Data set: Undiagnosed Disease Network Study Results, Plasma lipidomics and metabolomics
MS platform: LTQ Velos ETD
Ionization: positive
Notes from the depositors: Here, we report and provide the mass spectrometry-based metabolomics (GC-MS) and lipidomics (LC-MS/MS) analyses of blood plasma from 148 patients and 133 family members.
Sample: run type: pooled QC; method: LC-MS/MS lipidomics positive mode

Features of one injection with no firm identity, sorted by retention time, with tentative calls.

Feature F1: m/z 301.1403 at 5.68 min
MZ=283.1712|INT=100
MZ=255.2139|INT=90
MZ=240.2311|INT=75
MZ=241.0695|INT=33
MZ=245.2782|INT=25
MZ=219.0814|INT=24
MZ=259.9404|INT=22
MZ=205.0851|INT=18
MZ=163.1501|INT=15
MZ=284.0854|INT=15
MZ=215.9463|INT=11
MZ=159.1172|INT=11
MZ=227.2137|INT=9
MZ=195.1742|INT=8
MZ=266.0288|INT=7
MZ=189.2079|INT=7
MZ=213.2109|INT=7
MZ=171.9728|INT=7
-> Composition C16H22NaO4+; not identified further. This ion alone may not settle the call. Some main peaks are unassigned, so the spectrum may be mixed.

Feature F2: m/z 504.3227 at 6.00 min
MZ=375.1715|INT=100 = C21H28O4P+
MZ=431.2344|INT=69 = C25H36O4P+
MZ=487.2967|INT=21 = C29H44O4P+
MZ=319.1093|INT=7 = C17H20O4P+
-> Tentative composition C29H47NO4P+.
Possible structures for C29H43O4P [M+NH4]+ (probability): CC(C)(C)c1cc2c(c(C(C)(C)C)c1)OP(=O)(O)Oc1c(cc(C(C)(C)C)cc1C(C)(C)C)C2 47% | something else 53%

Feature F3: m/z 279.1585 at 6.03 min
MZ=149.0232|INT=100 = C8H5O3+
MZ=262.1791|INT=8
MZ=95.0852|INT=5 = C7H11+
MZ=109.1007|INT=3
MZ=119.0851|INT=3
MZ=123.1162|INT=3
MZ=220.9710|INT=3
MZ=261.2198|INT=2
MZ=137.1323|INT=2
MZ=145.0666|INT=2
MZ=252.9297|INT=2
MZ=236.9796|INT=2
MZ=195.1358|INT=1
MZ=275.1210|INT=1
MZ=218.9200|INT=1
MZ=185.9985|INT=1
MZ=133.1499|INT=1
-> Tentatively Dibutyl phthalate, CCCCOC(=O)c1ccccc1C(=O)OCCCC or a related isomer (C16H22O4, [M+H]+). Class: Benzene and substituted derivatives.
Possible structures for C16H22O4 [M+H]+ (probability): Dibutyl phthalate, CCCCOC(=O)c1ccccc1C(=O)OCCCC 51% | Diisobutyl phthalate, CC(C)COC(=O)c1ccccc1C(=O)OCC(C)C 7% | MEHP, CCCCC(CC)COC(=O)c1ccccc1C(=O)O 5% | something else 37%

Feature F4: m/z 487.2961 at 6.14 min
MZ=375.1715|INT=100 = C21H28O4P+
MZ=319.1093|INT=19 = C17H20O4P+
MZ=431.2344|INT=16 = C25H36O4P+
MZ=263.0462|INT=1
-> [M+H]+ of C29H43O4P; best candidate, uncertain: CC(C)(C)c1cc2c(c(C(C)(C)C)c1)OP(=O)(O)Oc1c(cc(C(C)(C)C)cc1C(C)(C)C)C2.
Possible structures for C29H43O4P [M+H]+ (probability): CC(C)(C)c1cc2c(c(C(C)(C)C)c1)OP(=O)(O)Oc1c(cc(C(C)(C)C)cc1C(C)(C)C)C2 54% | CC(C)(C)c1ccc2c(C(C)(C)C)c1Cc1c(C(C)(C)C)ccc(c1C(C)(C)C)OP(=O)(O)O2 4% | COP1(=O)Oc2c(cc(C(C)(C)C)cc2C(C)(C)C)-c2cc(C(C)(C)C)cc(C(C)(C)C)c2O1 4% | CC(C)(C)c1cc2c(c(C(C)(C)C)c1)Cc1c(cc(C(C)(C)C)cc1C(C)(C)C)OP(=O)(O)O2 4% | something else 34%

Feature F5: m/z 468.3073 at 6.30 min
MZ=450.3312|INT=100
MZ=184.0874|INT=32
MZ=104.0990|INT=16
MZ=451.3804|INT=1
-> Tentative composition C22H47NO7P+. Some main peaks are unassigned, so the spectrum may be mixed.

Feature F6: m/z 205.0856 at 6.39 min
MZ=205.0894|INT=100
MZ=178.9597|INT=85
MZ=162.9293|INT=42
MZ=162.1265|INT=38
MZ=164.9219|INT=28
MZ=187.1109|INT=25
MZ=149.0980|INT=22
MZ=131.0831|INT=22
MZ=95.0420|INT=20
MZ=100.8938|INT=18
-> Reads as inorganic or metal-containing ion.

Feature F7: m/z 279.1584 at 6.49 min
MZ=149.0232|INT=100 = C8H5O3+
MZ=262.1798|INT=4
MZ=95.0852|INT=2
MZ=261.2194|INT=2
MZ=123.1170|INT=1
MZ=109.1011|INT=1
MZ=184.0727|INT=1
-> Tentatively Dibutyl phthalate, CCCCOC(=O)c1ccccc1C(=O)OCCCC or a related isomer (C16H22O4, [M+H]+).
Possible structures for C16H22O4 [M+H]+ (probability): Dibutyl phthalate, CCCCOC(=O)c1ccccc1C(=O)OCCCC 52% | Diisobutyl phthalate, CC(C)COC(=O)c1ccccc1C(=O)OCC(C)C 7% | MEHP, CCCCC(CC)COC(=O)c1ccccc1C(=O)O 5% | something else 36%

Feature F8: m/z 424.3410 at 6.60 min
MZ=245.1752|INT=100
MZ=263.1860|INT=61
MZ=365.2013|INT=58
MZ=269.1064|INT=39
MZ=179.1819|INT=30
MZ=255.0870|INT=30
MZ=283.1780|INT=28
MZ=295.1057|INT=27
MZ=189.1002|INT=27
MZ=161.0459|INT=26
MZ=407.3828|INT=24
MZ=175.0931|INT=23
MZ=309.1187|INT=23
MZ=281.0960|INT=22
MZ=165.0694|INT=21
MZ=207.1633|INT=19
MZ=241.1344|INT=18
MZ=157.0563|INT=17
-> Tentative composition C25H46NO4+.

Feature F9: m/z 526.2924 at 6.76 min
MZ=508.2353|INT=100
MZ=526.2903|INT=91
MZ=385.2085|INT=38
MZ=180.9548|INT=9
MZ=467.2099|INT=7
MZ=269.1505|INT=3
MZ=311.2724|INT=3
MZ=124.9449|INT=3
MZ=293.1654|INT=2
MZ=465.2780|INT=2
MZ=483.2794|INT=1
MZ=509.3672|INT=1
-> Tentative composition C30H36N7O2+. This scan alone may not settle the call. Some main peaks are unassigned, so the spectrum may be mixed.

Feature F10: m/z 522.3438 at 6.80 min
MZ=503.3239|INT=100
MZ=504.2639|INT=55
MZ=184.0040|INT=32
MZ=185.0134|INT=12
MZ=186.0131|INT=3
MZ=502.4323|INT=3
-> Composition C26H51NO7P+; not identified further. What was isolated is the M+2 isotope of that ion.

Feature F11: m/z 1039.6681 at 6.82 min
MZ=520.3402|INT=100
MZ=184.0735|INT=98 = C5H15NO4P+
MZ=104.1069|INT=58 = C5H14NO+
MZ=521.3434|INT=24
MZ=502.3297|INT=17
MZ=503.3333|INT=4
MZ=185.0772|INT=4
MZ=258.1103|INT=3
MZ=337.2742|INT=2
MZ=105.1102|INT=2
MZ=124.9999|INT=2
MZ=534.3560|INT=1
-> Tentative composition C52H101N2O14P2+.

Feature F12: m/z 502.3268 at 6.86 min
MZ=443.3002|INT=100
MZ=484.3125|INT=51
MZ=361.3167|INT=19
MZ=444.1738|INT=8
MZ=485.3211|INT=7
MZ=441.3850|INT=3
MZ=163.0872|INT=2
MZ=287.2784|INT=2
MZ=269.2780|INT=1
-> Tentative composition C26H49NO6P+. This scan alone may not settle the call.

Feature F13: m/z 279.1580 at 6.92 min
MZ=149.0232|INT=100 = C8H5O3+
MZ=240.0992|INT=5
MZ=184.0737|INT=4
MZ=262.1798|INT=3
MZ=104.1067|INT=3
MZ=95.0855|INT=3
MZ=109.1007|INT=2
MZ=241.1044|INT=2
MZ=123.1169|INT=1
MZ=137.1317|INT=1
MZ=192.9579|INT=1
MZ=236.9825|INT=1
-> Tentatively Dibutyl phthalate, CCCCOC(=O)c1ccccc1C(=O)OCCCC or a related isomer (C16H22O4, [M+H]+).
Possible structures for C16H22O4 [M+H]+ (probability): Dibutyl phthalate, CCCCOC(=O)c1ccccc1C(=O)OCCCC 51% | Diisobutyl phthalate, CC(C)COC(=O)c1ccccc1C(=O)OCC(C)C 7% | MEHP, CCCCC(CC)COC(=O)c1ccccc1C(=O)O 5% | something else 37%

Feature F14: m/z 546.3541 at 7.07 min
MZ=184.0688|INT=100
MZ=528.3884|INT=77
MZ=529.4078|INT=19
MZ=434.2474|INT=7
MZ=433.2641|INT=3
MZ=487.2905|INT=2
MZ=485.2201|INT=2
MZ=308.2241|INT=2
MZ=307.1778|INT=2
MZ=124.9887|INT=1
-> Composition C28H53NO7P+; not identified further. This scan alone may not settle the call.

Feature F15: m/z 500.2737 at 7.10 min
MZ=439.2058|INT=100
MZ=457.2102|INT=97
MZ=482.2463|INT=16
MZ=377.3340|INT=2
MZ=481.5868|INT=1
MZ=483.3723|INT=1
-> Tentative composition C23H44NNaO7P+. This scan alone may not settle the call. Some main peaks are unassigned, so the spectrum may be mixed.

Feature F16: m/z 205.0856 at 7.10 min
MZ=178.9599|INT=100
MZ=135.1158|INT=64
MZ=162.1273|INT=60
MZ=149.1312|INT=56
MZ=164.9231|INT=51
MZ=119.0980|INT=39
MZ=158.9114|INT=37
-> Tentative composition C12H13O3+. This scan alone may not settle the call.

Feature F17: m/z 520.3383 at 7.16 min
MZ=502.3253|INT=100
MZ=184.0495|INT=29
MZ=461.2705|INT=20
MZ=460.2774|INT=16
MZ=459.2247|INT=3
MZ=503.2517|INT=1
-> Composition C26H51NO7P+; not identified further. This scan alone may not settle the call.

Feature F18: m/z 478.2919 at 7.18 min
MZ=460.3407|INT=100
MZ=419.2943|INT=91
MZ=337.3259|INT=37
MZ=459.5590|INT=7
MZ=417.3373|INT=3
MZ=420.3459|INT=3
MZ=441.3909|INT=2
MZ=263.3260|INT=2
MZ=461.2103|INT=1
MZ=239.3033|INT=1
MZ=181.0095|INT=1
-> Composition C23H45NO7P+; not identified further. This scan alone may not settle the call.

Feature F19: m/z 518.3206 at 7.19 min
MZ=459.2485|INT=100 = C21H41NaO7P+
MZ=146.9819|INT=63 = C2H5NaO4P+
MZ=313.2741|INT=39 = C19H37O3+
MZ=518.3220|INT=36 = C24H50NNaO7P+ (precursor)
MZ=460.2513|INT=10
MZ=314.2776|INT=3
MZ=104.1069|INT=2
MZ=335.2562|INT=2
-> Tentatively the lipid LPC 16:0 (C24H50NO7P, [M+Na]+).

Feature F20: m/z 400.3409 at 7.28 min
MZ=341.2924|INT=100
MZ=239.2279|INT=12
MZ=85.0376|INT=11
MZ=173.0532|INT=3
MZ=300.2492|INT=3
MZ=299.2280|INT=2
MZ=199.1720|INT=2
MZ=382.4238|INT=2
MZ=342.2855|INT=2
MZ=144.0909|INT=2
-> Tentative composition C23H46NO4+.

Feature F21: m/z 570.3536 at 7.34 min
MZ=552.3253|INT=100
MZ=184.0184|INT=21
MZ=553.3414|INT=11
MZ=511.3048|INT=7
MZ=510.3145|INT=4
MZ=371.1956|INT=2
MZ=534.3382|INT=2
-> Tentative composition C30H53NO7P+.

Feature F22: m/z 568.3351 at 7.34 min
MZ=509.2628|INT=100 = C25H43NaO7P+
MZ=104.1067|INT=39 = C5H14NO+
MZ=568.3334|INT=14 = C28H52NNaO7P+ (precursor)
MZ=146.9816|INT=5 = C2H5NaO4P+
MZ=455.2167|INT=2
MZ=363.2887|INT=2
MZ=385.2715|INT=1
-> Likely formula C28H52NO7P ([M+Na]+, ion C28H52NNaO7P+).

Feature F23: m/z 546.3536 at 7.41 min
MZ=528.3225|INT=100 = C28H49O7P+•
MZ=184.0032|INT=29
MZ=529.4131|INT=13
MZ=487.2350|INT=8
MZ=486.2404|INT=8
-> Composition C28H53NO7P+; not identified further. This scan alone may not settle the call.

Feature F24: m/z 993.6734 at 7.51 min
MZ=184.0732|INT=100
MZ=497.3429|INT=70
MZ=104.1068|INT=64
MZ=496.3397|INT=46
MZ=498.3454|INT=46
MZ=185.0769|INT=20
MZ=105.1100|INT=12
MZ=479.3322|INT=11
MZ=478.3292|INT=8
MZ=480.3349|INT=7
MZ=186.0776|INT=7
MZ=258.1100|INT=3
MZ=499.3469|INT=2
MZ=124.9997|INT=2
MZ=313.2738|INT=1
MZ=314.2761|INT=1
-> Tentative composition C48H101N2O14P2+. What was isolated is the M+2 isotope of that ion.

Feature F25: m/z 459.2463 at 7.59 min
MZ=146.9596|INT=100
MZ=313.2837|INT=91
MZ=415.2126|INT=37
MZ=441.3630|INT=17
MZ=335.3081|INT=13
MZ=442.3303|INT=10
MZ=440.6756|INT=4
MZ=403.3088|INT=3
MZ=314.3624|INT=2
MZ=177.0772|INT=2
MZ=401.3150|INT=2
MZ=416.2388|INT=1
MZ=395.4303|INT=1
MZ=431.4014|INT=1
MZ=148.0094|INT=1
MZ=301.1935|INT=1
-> Tentative composition C21H41NaO7P+. This scan alone may not settle the call.
